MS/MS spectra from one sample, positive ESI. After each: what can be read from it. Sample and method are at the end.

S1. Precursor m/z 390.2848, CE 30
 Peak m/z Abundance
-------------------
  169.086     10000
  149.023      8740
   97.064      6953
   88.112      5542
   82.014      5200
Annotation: Tentative composition C20H40NO6+. This scan alone may not settle the call. The spectrum may be mixed. Retention 27.4 min.
Peak assignments: 169.086 C9H13O3+ | 149.023 C8H5O3+ | 97.064 C6H9O+ | 88.112 C5H14N+

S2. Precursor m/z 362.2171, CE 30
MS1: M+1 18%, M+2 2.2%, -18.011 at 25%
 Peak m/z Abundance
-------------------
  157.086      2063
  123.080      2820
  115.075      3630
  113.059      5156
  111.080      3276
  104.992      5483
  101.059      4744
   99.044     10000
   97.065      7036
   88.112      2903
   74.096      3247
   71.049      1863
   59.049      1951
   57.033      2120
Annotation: Tentative composition C17H32NO7+. Retention 27.4 min.
Peak assignments: 157.086 C8H13O3+ | 123.080 C8H11O+ | 115.075 C6H11O2+ | 113.059 C6H9O2+ | 111.080 C7H11O+ | 101.059 C5H9O2+ | 99.044 C5H7O2+ | 97.065 C6H9O+ | 71.049 C4H7O+ | 59.049 C3H7O+ | 57.033 C3H5O+

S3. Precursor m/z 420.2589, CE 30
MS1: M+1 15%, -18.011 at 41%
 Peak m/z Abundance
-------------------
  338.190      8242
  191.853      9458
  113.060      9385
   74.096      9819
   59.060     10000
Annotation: Tentative composition C20H38NO8+. This scan alone may not settle the call. Retention 27.4 min.

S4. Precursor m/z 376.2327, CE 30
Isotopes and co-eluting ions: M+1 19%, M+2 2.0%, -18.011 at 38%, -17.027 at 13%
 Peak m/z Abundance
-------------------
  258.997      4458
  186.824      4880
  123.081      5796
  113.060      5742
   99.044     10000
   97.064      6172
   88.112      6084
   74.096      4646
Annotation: Tentative composition C18H34NO7+. Retention 27.4 min.
Peak assignments: 123.081 C8H11O+ | 113.060 C6H9O2+ | 99.044 C5H7O2+ | 97.064 C6H9O+ | 88.112 C5H14N+ | 74.096 C4H12N+

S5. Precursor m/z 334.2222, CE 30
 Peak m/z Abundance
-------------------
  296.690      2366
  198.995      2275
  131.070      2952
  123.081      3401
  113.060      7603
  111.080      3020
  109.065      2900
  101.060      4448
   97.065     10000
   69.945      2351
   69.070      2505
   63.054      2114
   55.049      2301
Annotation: Likely formula C16H28O6 ([M+NH4]+, ion C16H32NO6+). The spectrum may be mixed. Retention 27.4 min.
Peak assignments: 131.070 C6H11O3+ | 123.081 C8H11O+ | 113.060 C6H9O2+ | 111.080 C7H11O+ | 109.065 C7H9O+ | 101.060 C5H9O2+ | 97.065 C6H9O+ | 69.070 C5H9+

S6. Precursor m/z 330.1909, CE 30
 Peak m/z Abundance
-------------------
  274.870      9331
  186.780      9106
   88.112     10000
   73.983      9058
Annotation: Tentative composition C16H28NO6+. This scan alone may not settle the call. Much of the strong signal is not assigned to this ion. The spectrum may be mixed. Retention 27.4 min.

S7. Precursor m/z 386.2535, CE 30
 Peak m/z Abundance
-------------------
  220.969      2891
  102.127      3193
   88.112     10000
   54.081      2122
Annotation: Tentative composition C20H36NO6+. This scan alone may not settle the call. The spectrum may be mixed. Retention 27.4 min.
Peak assignments: 102.127 C6H16N+ | 88.112 C5H14N+

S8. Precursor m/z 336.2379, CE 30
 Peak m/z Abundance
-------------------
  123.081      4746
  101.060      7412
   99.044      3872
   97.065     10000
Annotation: Tentative composition C16H34NO6+. The spectrum may be mixed. Retention 27.4 min.
Peak assignments: 101.060 C5H9O2+ | 99.044 C5H7O2+ | 97.065 C6H9O+

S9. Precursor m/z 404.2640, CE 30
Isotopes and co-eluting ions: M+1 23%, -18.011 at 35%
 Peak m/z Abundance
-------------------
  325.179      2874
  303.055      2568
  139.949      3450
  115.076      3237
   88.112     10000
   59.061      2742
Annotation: Tentative composition C20H38NO7+. This scan alone may not settle the call. Retention 27.4 min.
Peak assignments: 115.076 C6H11O2+ | 88.112 C5H14N+

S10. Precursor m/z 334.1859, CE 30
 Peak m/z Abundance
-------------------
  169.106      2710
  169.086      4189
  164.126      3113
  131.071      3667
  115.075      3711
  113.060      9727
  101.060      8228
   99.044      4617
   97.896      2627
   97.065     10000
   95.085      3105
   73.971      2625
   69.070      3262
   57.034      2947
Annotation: Likely formula C15H24O7 ([M+NH4]+, ion C15H28NO7+). The spectrum may be mixed. Retention 27.4 min.
Peak assignments: 169.086 C9H13O3+ | 131.071 C6H11O3+ | 115.075 C6H11O2+ | 113.060 C6H9O2+ | 101.060 C5H9O2+ | 99.044 C5H7O2+ | 97.065 C6H9O+ | 95.085 C7H11+ | 69.070 C5H9+ | 57.034 C3H5O+

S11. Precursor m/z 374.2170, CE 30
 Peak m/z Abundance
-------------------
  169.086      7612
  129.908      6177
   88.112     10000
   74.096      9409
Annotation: Tentative composition C18H32NO7+. This scan alone may not settle the call. The spectrum may be mixed. Retention 27.4 min.
Peak assignments: 169.086 C9H13O3+ | 88.112 C5H14N+ | 74.096 C4H12N+

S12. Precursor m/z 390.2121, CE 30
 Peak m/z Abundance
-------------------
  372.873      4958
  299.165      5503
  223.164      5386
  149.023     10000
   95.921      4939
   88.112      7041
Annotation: Tentative composition C18H32NO8+. This scan alone may not settle the call. The spectrum may be mixed. Retention 27.4 min.

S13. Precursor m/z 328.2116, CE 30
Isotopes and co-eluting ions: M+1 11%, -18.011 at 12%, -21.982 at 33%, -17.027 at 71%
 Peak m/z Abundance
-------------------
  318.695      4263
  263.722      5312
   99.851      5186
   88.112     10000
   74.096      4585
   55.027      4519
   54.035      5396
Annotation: Tentative composition C17H30NO5+. This scan alone may not settle the call. Retention 27.4 min.
Peak assignments: 88.112 C5H14N+ | 74.096 C4H12N+ | 54.035 C3H4N+

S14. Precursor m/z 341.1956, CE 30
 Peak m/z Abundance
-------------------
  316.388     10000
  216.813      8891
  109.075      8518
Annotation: Tentative composition C18H29O6+. Another ion of the same compound would help confirm this. Much of the strong signal is not assigned to this ion. The spectrum may be mixed. Retention 27.4 min.

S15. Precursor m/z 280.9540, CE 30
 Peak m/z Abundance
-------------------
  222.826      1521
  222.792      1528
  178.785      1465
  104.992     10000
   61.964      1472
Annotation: Reads as inorganic or metal-containing ion. The spectrum may be mixed. Retention 27.4 min.

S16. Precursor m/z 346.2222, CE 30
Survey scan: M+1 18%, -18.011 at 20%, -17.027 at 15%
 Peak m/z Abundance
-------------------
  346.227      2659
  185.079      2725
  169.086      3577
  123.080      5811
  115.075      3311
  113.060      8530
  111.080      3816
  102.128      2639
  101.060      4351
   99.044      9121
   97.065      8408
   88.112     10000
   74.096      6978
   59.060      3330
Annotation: Tentative composition C17H32NO6+. This scan alone may not settle the call. Retention 27.4 min.
Peak assignments: 169.086 C9H13O3+ | 123.080 C8H11O+ | 115.075 C6H11O2+ | 113.060 C6H9O2+ | 111.080 C7H11O+ | 102.128 C6H16N+ | 101.060 C5H9O2+ | 99.044 C5H7O2+ | 97.065 C6H9O+ | 88.112 C5H14N+ | 74.096 C4H12N+

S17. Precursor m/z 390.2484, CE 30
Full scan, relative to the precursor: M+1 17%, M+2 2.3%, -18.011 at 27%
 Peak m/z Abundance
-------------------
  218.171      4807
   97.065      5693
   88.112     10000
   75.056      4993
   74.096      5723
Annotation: Tentative composition C19H36NO7+. This scan alone may not settle the call. Retention 27.4 min.
Peak assignments: 97.065 C6H9O+ | 88.112 C5H14N+ | 74.096 C4H12N+

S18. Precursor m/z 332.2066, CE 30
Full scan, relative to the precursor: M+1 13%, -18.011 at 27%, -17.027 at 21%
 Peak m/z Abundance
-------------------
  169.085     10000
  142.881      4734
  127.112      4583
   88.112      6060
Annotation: Tentative composition C16H30NO6+. This scan alone may not settle the call. Retention 27.4 min.
Peak assignments: 169.085 C9H13O3+ | 127.112 C8H15O+ | 88.112 C5H14N+

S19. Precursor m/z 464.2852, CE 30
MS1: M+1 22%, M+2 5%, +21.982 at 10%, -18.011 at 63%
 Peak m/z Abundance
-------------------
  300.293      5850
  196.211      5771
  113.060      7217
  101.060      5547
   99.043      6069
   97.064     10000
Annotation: Likely formula C22H38O9 ([M+NH4]+, ion C22H42NO9+). This scan alone may not settle the call. Retention 27.4 min.
Peak assignments: 113.060 C6H9O2+ | 101.060 C5H9O2+ | 99.043 C5H7O2+ | 97.064 C6H9O+

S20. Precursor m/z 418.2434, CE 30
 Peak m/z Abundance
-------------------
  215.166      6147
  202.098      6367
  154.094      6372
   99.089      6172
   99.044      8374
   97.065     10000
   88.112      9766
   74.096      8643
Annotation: Tentative composition C20H36NO8+. Another ion of the same compound would help confirm this. The spectrum may be mixed. Retention 27.4 min.
Peak assignments: 215.166 C15H21N+• | 202.098 C13H14O2+• | 99.044 C5H7O2+ | 97.065 C6H9O+ | 88.112 C5H14N+ | 74.096 C4H12N+

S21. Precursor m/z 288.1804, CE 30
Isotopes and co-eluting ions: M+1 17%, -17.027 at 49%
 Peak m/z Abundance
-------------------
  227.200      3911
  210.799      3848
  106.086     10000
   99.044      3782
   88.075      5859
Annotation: Tentative composition C14H26NO5+. Retention 27.4 min.
Peak assignments: 106.086 C4H12NO2+ | 99.044 C5H7O2+ | 88.075 C4H10NO+

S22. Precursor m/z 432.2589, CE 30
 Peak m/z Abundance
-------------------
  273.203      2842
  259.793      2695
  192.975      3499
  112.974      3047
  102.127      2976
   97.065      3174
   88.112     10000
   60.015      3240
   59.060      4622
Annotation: Tentative composition C21H38NO8+. This scan alone may not settle the call. The spectrum may be mixed. Retention 27.4 min.

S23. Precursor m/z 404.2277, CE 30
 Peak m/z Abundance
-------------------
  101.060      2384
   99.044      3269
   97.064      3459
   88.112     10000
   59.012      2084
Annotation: Low-mass fragments fit 99.044 C5H7O2+, 97.064 C6H9O+, 88.112 C5H14N+. The spectrum may be mixed. Retention 27.4 min.

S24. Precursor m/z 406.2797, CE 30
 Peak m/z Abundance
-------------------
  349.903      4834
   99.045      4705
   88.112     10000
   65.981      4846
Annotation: Tentative composition C20H40NO7+. This scan alone may not settle the call. The spectrum may be mixed. Retention 27.5 min.

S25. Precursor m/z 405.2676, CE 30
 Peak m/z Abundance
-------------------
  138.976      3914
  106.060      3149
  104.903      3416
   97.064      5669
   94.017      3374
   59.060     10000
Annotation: Tentative composition C20H38NO7+. What was isolated is the M+1 isotope of that ion. The spectrum may be mixed. Retention 27.5 min.

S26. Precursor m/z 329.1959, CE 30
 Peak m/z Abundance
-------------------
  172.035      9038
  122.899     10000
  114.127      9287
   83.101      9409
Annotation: Tentative composition C17H29O6+. Another ion of the same compound would help confirm this. Much of the strong signal is not assigned to this ion. The spectrum may be mixed. Retention 27.5 min.

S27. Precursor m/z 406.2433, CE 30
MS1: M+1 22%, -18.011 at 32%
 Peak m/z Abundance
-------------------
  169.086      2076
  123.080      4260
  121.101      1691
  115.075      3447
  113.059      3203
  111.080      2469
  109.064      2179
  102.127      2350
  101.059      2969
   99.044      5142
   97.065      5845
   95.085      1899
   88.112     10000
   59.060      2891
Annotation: Tentative composition C19H36NO8+. Retention 27.5 min.
Peak assignments: 169.086 C9H13O3+ | 123.080 C8H11O+ | 121.101 C9H13+ | 115.075 C6H11O2+ | 113.059 C6H9O2+ | 111.080 C7H11O+ | 109.064 C7H9O+ | 101.059 C5H9O2+ | 99.044 C5H7O2+ | 97.065 C6H9O+ | 95.085 C7H11+

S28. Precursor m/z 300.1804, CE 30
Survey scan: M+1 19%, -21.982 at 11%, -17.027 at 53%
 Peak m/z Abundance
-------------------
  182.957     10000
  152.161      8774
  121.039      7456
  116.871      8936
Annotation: Tentative composition C15H26NO5+. This scan alone may not settle the call. Much of the strong signal is not assigned to this ion. Retention 27.5 min.

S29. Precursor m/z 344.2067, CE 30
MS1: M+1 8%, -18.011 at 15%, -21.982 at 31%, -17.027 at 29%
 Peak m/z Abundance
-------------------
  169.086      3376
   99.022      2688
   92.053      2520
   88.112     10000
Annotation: Tentative composition C17H30NO6+. This scan alone may not settle the call. Retention 27.5 min.
Peak assignments: 169.086 C9H13O3+ | 88.112 C5H14N+

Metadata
Organism or sample type: Caenorhabditis elegans
Instrument: Thermo Orbitrap ID-X Tribrid
Sample: method: positive mode lipidomics, C18; genotype: wild type; material: whole worms (day 1 adults); time: day 1 adult; medium: NGM plates with OP50, 51 mM NaCl; sample source: C.Elegans tissue
Dataset: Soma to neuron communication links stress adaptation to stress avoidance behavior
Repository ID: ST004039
